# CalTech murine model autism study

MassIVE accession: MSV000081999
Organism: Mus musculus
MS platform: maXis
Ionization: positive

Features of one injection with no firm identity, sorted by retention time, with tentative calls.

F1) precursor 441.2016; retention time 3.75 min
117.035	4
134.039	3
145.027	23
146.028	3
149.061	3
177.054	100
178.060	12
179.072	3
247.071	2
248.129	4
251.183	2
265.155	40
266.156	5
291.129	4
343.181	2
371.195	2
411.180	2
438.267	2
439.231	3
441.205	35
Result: Tentatively Diferuloyl putrescine, COc1cc(C=CC(=O)NCCCCNC(=O)C=Cc2ccc(O)c(OC)c2)ccc1O or a related isomer (C24H28N2O6, [M+H]+). A better scan would help confirm this. Confidence 0.69.
Chance of each structure for C24H28N2O6 [M+H]+: Diferuloyl putrescine, COc1cc(C=CC(=O)NCCCCNC(=O)C=Cc2ccc(O)c(OC)c2)ccc1O (39%) | COc1ccc(C=CC(=O)NCCCCNC(=O)C=Cc2ccc(OC)c(O)c2)cc1O (11%) | not listed (50%)
Annotated peaks: 177.054: C10H9O3+ | 265.155: C14H21N2O3+ | 441.205: precursor

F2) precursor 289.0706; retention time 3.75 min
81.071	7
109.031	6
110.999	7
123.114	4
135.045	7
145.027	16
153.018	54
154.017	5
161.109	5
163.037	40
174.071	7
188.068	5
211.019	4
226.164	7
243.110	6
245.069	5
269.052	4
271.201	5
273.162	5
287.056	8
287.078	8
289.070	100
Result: Ion formula C15H13O6+; adduct and structure open.

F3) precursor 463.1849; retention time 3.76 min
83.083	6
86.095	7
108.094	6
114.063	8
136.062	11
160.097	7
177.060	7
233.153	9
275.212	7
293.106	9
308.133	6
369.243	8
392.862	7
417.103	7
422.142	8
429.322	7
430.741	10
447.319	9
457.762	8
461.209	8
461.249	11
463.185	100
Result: Ion formula C24H28N2NaO6+; adduct and structure open. Another ion of the same compound would help confirm this.

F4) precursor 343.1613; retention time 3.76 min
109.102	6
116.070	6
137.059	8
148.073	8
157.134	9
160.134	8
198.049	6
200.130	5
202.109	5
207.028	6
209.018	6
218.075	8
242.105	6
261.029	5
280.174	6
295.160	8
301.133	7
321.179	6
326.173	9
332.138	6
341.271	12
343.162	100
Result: Ion formula probably C17H24N2NaO4+. Another ion of the same compound would help confirm this.

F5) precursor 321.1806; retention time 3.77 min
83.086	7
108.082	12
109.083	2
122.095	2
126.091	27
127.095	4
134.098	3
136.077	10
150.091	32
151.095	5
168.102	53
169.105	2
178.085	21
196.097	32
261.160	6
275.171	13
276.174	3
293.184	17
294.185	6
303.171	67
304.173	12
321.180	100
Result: Ion C17H25N2O4+, likely [M+H]+ of C17H24N2O4; structure open. A better scan would help confirm this. Confidence 0.90.
Annotated peaks: 83.086: C6H11+ | 126.091: C7H12NO+ | 150.091: C9H12NO+ | 168.102: C9H14NO2+ | 178.085: C10H12NO2+ | 196.097: C10H14NO3+ | 261.160: C15H21N2O2+ | 321.180: precursor

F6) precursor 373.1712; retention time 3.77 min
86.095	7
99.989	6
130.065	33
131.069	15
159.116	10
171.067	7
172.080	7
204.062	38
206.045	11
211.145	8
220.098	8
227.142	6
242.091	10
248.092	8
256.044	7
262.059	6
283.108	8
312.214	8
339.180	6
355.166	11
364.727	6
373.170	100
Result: Fragments with one fitting formula: 159.116 C12H15+, 130.065 C9H8N+. Often a marker: 130.065 (indole methylene); isomers are possible.

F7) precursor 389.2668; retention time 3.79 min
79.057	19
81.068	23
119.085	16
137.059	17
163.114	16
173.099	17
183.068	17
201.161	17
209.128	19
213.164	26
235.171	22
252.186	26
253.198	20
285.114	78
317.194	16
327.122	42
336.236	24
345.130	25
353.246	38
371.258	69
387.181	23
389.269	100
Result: Ion formula probably C24H37O4+. A better scan would help confirm this. Much of the strong signal is not assigned to this ion.

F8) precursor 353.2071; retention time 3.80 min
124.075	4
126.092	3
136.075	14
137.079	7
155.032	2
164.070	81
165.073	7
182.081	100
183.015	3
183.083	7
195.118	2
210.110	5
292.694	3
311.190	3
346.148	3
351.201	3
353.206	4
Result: Ion formula probably C18H29N2O5+. A better scan would help confirm this. Confidence 0.81.
Annotated peaks: 124.075: C7H10NO+ | 136.075: C8H10NO+ | 164.070: C9H10NO2+ | 182.081: C9H12NO3+ | 353.206: precursor

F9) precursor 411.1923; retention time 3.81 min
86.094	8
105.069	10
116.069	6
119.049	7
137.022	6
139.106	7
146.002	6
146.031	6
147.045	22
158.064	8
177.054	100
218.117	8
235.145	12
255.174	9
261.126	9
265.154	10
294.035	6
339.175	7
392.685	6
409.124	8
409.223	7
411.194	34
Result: Ion C23H27N2O5+, likely [M+H]+ of C23H26N2O5; structure open. A better scan would help confirm this. Confidence 0.90.
Chance of each structure for C23H26N2O5 [M+H]+: COc1cc(C=CC(=O)NCCCCNC(=O)C=Cc2ccc(O)cc2)ccc1O (34%) | Coumaroyl feruloylputrescine, COc1cc(C=CC(=O)N(CCCCN)C(=O)C=Cc2ccc(O)cc2)ccc1O (4%) | not listed (62%)
Annotated peaks: 105.069: C8H9+ | 119.049: C8H7O+ | 177.054: C10H9O3+ | 218.117: C13H16NO2+ | 255.174: C18H23O+ | 261.126: C19H17O+ | 265.154: C14H21N2O3+ | 411.194: precursor

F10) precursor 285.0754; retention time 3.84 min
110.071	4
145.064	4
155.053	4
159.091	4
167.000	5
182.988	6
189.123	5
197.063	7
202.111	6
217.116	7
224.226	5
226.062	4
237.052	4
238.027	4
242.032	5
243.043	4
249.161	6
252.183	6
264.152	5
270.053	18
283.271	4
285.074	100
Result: Ion formula probably C16H13O5+.

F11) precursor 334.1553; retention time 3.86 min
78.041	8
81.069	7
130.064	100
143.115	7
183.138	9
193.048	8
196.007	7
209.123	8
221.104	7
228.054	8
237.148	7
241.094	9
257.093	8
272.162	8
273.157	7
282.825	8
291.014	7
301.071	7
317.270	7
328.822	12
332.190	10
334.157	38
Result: Ion formula probably C20H20N3O2+. Confidence 0.57.
Annotated peaks: 130.064: C9H8N+ | 334.157: precursor

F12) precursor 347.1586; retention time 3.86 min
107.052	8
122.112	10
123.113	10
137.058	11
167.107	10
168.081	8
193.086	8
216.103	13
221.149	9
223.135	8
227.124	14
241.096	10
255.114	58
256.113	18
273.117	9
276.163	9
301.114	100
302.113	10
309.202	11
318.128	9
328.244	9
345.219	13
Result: Ion formula probably C18H23N2O5+. A better scan would help confirm this. Much of the strong signal is not assigned to this ion.

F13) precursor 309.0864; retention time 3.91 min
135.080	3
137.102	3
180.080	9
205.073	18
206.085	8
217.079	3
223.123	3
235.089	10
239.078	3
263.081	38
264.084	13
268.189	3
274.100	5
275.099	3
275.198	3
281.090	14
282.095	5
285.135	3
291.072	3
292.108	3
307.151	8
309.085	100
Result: Ion C17H13N2O4+, likely [M+H]+ of C17H12N2O4; structure open.

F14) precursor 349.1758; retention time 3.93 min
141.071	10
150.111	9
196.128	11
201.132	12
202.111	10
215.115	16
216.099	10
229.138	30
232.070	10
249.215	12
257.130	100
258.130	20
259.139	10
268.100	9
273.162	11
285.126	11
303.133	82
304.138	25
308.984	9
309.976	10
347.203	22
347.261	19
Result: Ion formula probably C18H25N2O5+.

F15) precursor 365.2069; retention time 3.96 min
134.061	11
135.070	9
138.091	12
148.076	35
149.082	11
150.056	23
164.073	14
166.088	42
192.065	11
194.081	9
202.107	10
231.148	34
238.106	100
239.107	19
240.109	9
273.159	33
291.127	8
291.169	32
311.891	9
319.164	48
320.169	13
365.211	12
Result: Ion formula probably C19H29N2O5+. Confidence 0.55.
Annotated peaks: 138.091: C8H12NO+ | 148.076: C9H10NO+ | 192.065: C10H10NO3+ | 194.081: C10H12NO3+ | 202.107: C9H16NO4+ | 231.148: C14H19N2O+ | 238.106: C12H16NO4+ | 239.107: C16H15O2+ | 273.159: C16H21N2O2+ | 291.169: C16H23N2O3+ | 319.164: C17H23N2O4+ | 365.211: precursor
